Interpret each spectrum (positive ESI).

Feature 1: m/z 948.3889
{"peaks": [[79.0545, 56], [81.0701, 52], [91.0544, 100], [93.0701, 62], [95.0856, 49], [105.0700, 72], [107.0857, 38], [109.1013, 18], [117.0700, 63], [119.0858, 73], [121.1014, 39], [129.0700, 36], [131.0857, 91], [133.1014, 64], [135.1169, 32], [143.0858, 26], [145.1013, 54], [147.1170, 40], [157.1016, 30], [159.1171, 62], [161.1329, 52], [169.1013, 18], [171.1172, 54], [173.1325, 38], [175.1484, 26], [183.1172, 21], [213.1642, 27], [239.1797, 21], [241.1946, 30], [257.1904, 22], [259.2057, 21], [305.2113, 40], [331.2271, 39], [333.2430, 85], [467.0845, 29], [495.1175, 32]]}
By mass alone: 173.1325 C13H17+, 171.1172 C13H15+, 169.1013 C13H13+, 161.1329 C12H17+, 159.1171 C12H15+, 157.1016 C12H13+, 147.1170 C11H15+, 145.1013 C11H13+, 143.0858 C11H11+, 135.1169 C10H15+, 133.1014 C10H13+, 131.0857 C10H11+, 129.0700 C10H9+, 121.1014 C9H13+, 119.0858 C9H11+, 117.0700 C9H9+, 109.1013 C8H13+, 107.0857 C8H11+, 105.0700 C8H9+, 95.0856 C7H11+, 93.0701 C7H9+, 91.0544 C7H7+, 81.0701 C6H9+, 79.0545 C6H7+. Commonly read as 91.0544 (benzyl or tropylium), though other structures fit. No confident formula. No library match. Elutes at 11.6 min.

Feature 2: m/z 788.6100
{"peaks": [[81.0700, 7, "C6H9+"], [83.0858, 8, "C6H11+"], [85.1013, 18, "C6H13+"], [87.0440, 13, "C4H7O2+"], [89.0599, 100, "C4H9O2+"], [91.0544, 6, "C7H7+"], [93.0699, 6, "C7H9+"], [95.0856, 12, "C7H11+"], [97.1015, 9, "C7H13+"], [105.0699, 4, "C8H9+"], [107.0705, 3], [107.0857, 5, "C8H11+"], [109.1012, 5, "C8H13+"], [117.0911, 13, "C6H13O2+"], [119.0857, 6, "C9H11+"], [121.1012, 6, "C9H13+"], [130.0863, 4], [131.0704, 4, "C6H11O3+"], [131.0857, 5, "C10H11+"], [133.0862, 56, "C6H13O3+"], [135.8488, 2], [145.1016, 3], [159.1173, 5, "C12H15+"], [177.1128, 19, "C8H17O4+"], [184.0730, 7], [241.1970, 3], [257.1900, 4], [313.2771, 6], [313.3113, 5, "C20H41O2+"], [335.2605, 13, "C24H33N+•"], [339.2912, 5], [545.6074, 3], [632.0512, 3]]}
[M+NH4]+ of C40H82O13; a weak lead is CCCCCCCCCCCCCCCCOCCOCCOCCOCCOCCOCCOCCOCCOCCOCCOCCOCCO or something close to it. (p = 0.51). Elutes at 11.8 min.
Chance of each structure for C40H82O13 [M+NH4]+: CCCCCCCCCCCCCCCCOCCOCCOCCOCCOCCOCCOCCOCCOCCOCCOCCOCCO: 27% | other: 73%

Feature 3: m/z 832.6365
{"peaks": [[81.0701, 11, "C6H9+"], [83.0857, 8, "C6H11+"], [85.1014, 23, "C6H13+"], [87.0443, 14, "C4H7O2+"], [89.0599, 100, "C4H9O2+"], [93.0701, 4], [95.0856, 15, "C7H11+"], [97.1015, 10, "C7H13+"], [99.1173, 3], [105.0702, 8, "C8H9+"], [107.0858, 4], [109.0278, 3], [109.1014, 7, "C8H13+"], [111.1167, 6, "C8H15+"], [117.0694, 4], [117.0911, 9, "C6H13O2+"], [119.0858, 10, "C9H11+"], [121.1012, 5, "C9H13+"], [125.1335, 3], [131.0709, 3], [133.0861, 59, "C6H13O3+"], [145.1017, 6, "C11H13+"], [159.1179, 5, "C12H15+"], [161.1328, 11, "C12H17+"], [171.1158, 3], [173.1325, 5, "C13H17+"], [175.1484, 8, "C13H19+"], [177.1124, 15, "C8H17O4+"], [185.1327, 5, "C14H17+"], [241.1956, 7, "C18H25+"], [259.2061, 11, "C18H27O+"], [285.2438, 4], [313.2754, 41], [313.3108, 8, "C20H41O2+"], [333.2430, 8, "C21H33O3+"], [539.2906, 4]]}
[M+NH4]+ of C42H86O14; a weak lead is CCCCCCCCCCCCCCCCOCCOCCOCCOCCOCCOCCOCCOCCOCCOCCOCCOCCOCCO or something close to it. (p = 0.51). Elutes at 11.8 min.
Chance of each structure for C42H86O14 [M+NH4]+: CCCCCCCCCCCCCCCCOCCOCCOCCOCCOCCOCCOCCOCCOCCOCCOCCOCCOCCO: 51% | other: 49%

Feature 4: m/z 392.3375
{"peaks": [[85.1014, 5, "C6H13+"], [87.0442, 7, "C4H7O2+"], [89.0598, 5], [103.0391, 3], [103.0755, 7, "C5H11O2+"], [107.0704, 6, "C4H11O3+"], [117.0548, 100, "C5H9O3+"], [119.0704, 4, "C5H11O3+"], [147.0651, 2], [149.0235, 56], [150.0269, 29], [167.0341, 5], [168.0372, 3], [179.0916, 21, "C7H15O5+"], [375.3105, 4, "C21H43O5+"]]}
Ion C21H46NO5+, likely [M+NH4]+ of C21H42O5; structure open. A better scan would help confirm this. (p = 0.81). Elutes at 11.6 min.
Chance of each structure for C21H42O5 [M+NH4]+: CCCCCCCCCCCCCCOCCOCCOCC(=O)OC (in silico): 14% | other: 86%

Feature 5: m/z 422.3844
{"peaks": [[83.0859, 3], [85.1014, 15, "C6H13+"], [89.0599, 100], [97.1013, 4, "C7H13+"], [107.0704, 9, "C4H11O3+"], [130.0865, 3], [133.0861, 43], [151.0968, 6, "C6H15O4+"], [177.1124, 10], [195.1230, 39, "C8H19O5+"], [299.2946, 2], [405.3583, 29, "C23H49O5+"]]}
[M+NH4]+ of C23H48O5; a weak lead is 2-[2-[2-(2-pentadecoxyethoxy)ethoxy]ethoxy]ethanol, CCCCCCCCCCCCCCCOCCOCCOCCOCCO or something close to it. Likely class: Organooxygen compounds. (p = 0.52). Elutes at 11.6 min.
Chance of each structure for C23H48O5 [M+NH4]+: 2-[2-[2-(2-pentadecoxyethoxy)ethoxy]ethoxy]ethanol, CCCCCCCCCCCCCCCOCCOCCOCCOCCO: 52% | other: 48%

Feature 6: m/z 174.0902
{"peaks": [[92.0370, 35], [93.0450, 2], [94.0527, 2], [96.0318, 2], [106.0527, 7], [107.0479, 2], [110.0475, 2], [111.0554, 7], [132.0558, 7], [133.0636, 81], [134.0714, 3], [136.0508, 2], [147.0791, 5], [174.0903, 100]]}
By mass alone: 132.0558 C7H6N3+. No confident formula. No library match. Elutes at 11.8 min.

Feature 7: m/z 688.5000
{"peaks": [[79.0549, 5, "C6H7+"], [81.0702, 12, "C6H9+"], [83.0858, 18, "C6H11+"], [85.0651, 5, "C5H9O+"], [85.1016, 6, "C6H13+"], [91.0583, 9], [93.0699, 11, "C7H9+"], [95.0857, 17, "C7H11+"], [97.1013, 33, "C7H13+"], [105.0701, 6, "C8H9+"], [107.0857, 15, "C8H11+"], [109.1014, 14, "C8H13+"], [111.0804, 5, "C7H11O+"], [121.1017, 8, "C9H13+"], [123.0813, 5, "C8H11O+"], [123.1172, 7, "C9H15+"], [125.0961, 48, "C8H13O+"], [133.1013, 5, "C10H13+"], [135.0810, 8, "C9H11O+"], [137.0963, 5, "C9H13O+"], [153.0919, 7, "C9H13O2+"], [163.1117, 7, "C11H15O+"], [167.0559, 12, "C5H11O6+"], [171.1020, 10, "C9H15O3+"], [171.1161, 5, "C13H15+"], [189.1121, 48, "C9H17O4+"], [227.1280, 100, "C12H19O4+"], [245.1394, 5, "C12H21O5+"], [313.2765, 5], [355.0678, 5], [397.2230, 51], [415.2332, 31, "C21H35O8+"], [418.9941, 8], [483.3683, 47, "C28H51O6+"], [547.4720, 13, "C35H63O4+"], [653.4633, 32, "C37H65O9+"]]}
Best ion formula, uncertain: C37H70NO10+. Elutes at 11.7 min.

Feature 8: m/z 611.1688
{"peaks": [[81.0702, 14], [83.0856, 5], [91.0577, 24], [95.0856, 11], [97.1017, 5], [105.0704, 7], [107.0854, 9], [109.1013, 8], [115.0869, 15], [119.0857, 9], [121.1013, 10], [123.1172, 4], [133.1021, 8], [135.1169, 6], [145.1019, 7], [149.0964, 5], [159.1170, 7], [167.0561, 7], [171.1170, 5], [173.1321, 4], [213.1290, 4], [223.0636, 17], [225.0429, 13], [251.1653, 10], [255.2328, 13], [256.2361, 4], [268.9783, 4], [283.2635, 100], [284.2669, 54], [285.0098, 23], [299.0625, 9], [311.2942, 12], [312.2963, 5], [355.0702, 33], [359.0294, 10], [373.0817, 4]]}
Reads as siloxane background ion. A better scan would help confirm this. (p = 0.93). Elutes at 11.6 min.

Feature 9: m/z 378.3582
{"peaks": [[83.0857, 2], [85.1014, 20, "C6H13+"], [89.0599, 100], [97.1014, 3], [107.0705, 7, "C4H11O3+"], [130.0863, 2], [133.0861, 26], [151.0967, 74, "C6H15O4+"], [361.3322, 14, "C21H45O4+"]]}
[M+NH4]+ of C21H44O4; a weak lead is 2-[2-(2-pentadecoxyethoxy)ethoxy]ethanol, CCCCCCCCCCCCCCCOCCOCCOCCO or something close to it. Likely class: Organooxygen compounds. (p = 0.66). Elutes at 11.6 min.
Chance of each structure for C21H44O4 [M+NH4]+: 2-[2-(2-pentadecoxyethoxy)ethoxy]ethanol, CCCCCCCCCCCCCCCOCCOCCOCCO: 66% | other: 34%

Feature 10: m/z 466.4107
{"peaks": [[83.0858, 4], [85.1014, 17, "C6H13+"], [87.0442, 3], [89.0599, 100], [97.1013, 5, "C7H13+"], [107.0703, 4, "C4H11O3+"], [111.1169, 4, "C8H15+"], [130.0862, 3], [133.0861, 59], [151.0966, 5, "C6H15O4+"], [177.1124, 13], [195.1221, 4], [239.1492, 30, "C10H23O6+"], [299.2943, 4], [449.3843, 29, "C25H53O6+"]]}
[M+NH4]+ of C25H52O6; a weak lead is CCCCCCCCCCCCCCCOCCOCCOCCOCCOCCO or something close to it. Likely class: Organooxygen compounds. (p = 0.54). Elutes at 11.6 min.
Chance of each structure for C25H52O6 [M+NH4]+: CCCCCCCCCCCCCCCOCCOCCOCCOCCOCCO: 54% | other: 46%

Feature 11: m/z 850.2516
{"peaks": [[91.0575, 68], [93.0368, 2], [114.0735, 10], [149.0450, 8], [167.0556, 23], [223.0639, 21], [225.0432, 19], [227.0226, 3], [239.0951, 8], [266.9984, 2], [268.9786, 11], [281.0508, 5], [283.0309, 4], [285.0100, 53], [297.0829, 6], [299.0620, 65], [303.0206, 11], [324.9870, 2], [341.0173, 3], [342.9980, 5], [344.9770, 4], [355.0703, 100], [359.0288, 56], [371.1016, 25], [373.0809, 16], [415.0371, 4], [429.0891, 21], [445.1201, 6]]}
Reads as siloxane background ion. (p = 0.95). Elutes at 11.6 min.

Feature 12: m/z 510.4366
{"peaks": [[83.0858, 5, "C6H11+"], [85.1014, 19, "C6H13+"], [87.0443, 3], [89.0599, 100], [95.0855, 3], [97.1014, 6, "C7H13+"], [99.1169, 2], [107.0705, 2], [111.1172, 4], [117.0912, 3], [130.0863, 2], [133.0861, 54], [177.1123, 17], [195.1229, 3], [239.1500, 3], [283.1759, 15, "C12H27O7+"], [299.2949, 5], [343.3220, 3], [493.4108, 16, "C27H57O7+"]]}
[M+NH4]+ of C27H56O7; a weak lead is CCCCCCCCCCCCCCCOCCOCCOCCOCCOCCOCCO or something close to it. Likely class: Organooxygen compounds. (p = 0.50). Elutes at 11.6 min.
Chance of each structure for C27H56O7 [M+NH4]+: CCCCCCCCCCCCCCCOCCOCCOCCOCCOCCOCCO: 50% | other: 50%

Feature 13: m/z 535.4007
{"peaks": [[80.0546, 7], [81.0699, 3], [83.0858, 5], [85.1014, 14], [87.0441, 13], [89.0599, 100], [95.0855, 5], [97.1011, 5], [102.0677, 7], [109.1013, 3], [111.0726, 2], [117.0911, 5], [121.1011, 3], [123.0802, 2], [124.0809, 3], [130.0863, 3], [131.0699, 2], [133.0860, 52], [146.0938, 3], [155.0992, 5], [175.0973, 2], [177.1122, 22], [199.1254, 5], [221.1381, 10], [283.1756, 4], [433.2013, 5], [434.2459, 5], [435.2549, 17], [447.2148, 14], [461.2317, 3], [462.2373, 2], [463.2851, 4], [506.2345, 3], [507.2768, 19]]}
By mass alone: 133.0860 C6H13O3+, 117.0911 C6H13O2+, 89.0599 C4H9O2+, 87.0441 C4H7O2+, 85.1014 C6H13+. Commonly read as 133.0860 (polyethylene glycol unit), 89.0599 (polyethylene glycol unit), though other structures fit. No confident formula. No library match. Elutes at 11.7 min.

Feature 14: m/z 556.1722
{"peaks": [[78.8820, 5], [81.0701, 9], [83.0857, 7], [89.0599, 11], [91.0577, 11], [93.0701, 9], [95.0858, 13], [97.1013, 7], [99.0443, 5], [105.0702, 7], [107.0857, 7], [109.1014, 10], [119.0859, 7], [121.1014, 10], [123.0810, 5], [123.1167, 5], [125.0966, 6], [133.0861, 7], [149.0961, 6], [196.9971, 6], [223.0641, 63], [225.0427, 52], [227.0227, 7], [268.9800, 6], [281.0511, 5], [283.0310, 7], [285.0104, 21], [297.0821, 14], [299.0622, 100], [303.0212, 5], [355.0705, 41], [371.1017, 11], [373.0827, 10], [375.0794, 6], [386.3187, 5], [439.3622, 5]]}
Reads as siloxane background ion. (p = 0.95). Elutes at 11.6 min.

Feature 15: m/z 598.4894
{"peaks": [[81.0702, 4, "C6H9+"], [83.0856, 7, "C6H11+"], [85.1015, 18, "C6H13+"], [87.0441, 6, "C4H7O2+"], [89.0599, 100], [93.0701, 3], [95.0490, 2], [95.0855, 5, "C7H11+"], [97.0650, 4, "C6H9O+"], [97.1013, 8, "C7H13+"], [99.1167, 4], [107.0701, 3], [107.0857, 3], [109.1012, 3], [111.1169, 6, "C8H15+"], [113.1329, 2], [117.0910, 5, "C6H13O2+"], [119.0854, 3], [121.0644, 3], [121.1016, 3], [123.1172, 3], [125.0591, 2], [130.0863, 3], [131.0704, 2], [133.0862, 53], [147.1176, 2], [177.1125, 18], [211.2406, 2], [221.1381, 3], [237.1116, 3], [293.1762, 2], [299.2957, 5, "C19H39O2+"], [307.2638, 2], [371.2271, 6, "C16H35O9+"], [447.3500, 2], [581.4609, 6]]}
[M+NH4]+ of C31H64O9; a weak lead is CCCCCCCCCCCCCCCOCCOCCOCCOCCOCCOCCOCCOCCO or something close to it. (p = 0.66). Elutes at 11.6 min.
Chance of each structure for C31H64O9 [M+NH4]+: CCCCCCCCCCCCCCCOCCOCCOCCOCCOCCOCCOCCOCCO: 66% | other: 34%

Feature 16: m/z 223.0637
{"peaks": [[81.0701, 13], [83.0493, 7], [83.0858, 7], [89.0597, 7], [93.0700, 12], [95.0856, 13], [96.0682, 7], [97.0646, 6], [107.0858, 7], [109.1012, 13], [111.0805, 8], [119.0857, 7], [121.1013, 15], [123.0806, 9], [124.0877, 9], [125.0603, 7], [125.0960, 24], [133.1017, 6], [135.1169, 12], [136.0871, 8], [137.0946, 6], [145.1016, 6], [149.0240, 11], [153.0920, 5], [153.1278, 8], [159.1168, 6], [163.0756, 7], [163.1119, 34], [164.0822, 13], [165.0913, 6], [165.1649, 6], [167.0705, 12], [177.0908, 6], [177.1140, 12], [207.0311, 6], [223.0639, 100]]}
By mass alone: 136.0871 C7H10N3+, 125.0960 C8H13O+, 119.0857 C9H11+, 111.0805 C7H11O+, 107.0858 C8H11+, 97.0646 C6H9O+, 95.0856 C7H11+, 93.0700 C7H9+, 89.0597 C4H9O2+, 83.0858 C6H11+, 83.0493 C5H7O+, 81.0701 C6H9+. Commonly read as 89.0597 (polyethylene glycol unit), though other structures fit. No confident formula. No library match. Elutes at 11.5 min.

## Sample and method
Source given for the study: environmental samples
Mass spectrometer: Q Exactive
Sample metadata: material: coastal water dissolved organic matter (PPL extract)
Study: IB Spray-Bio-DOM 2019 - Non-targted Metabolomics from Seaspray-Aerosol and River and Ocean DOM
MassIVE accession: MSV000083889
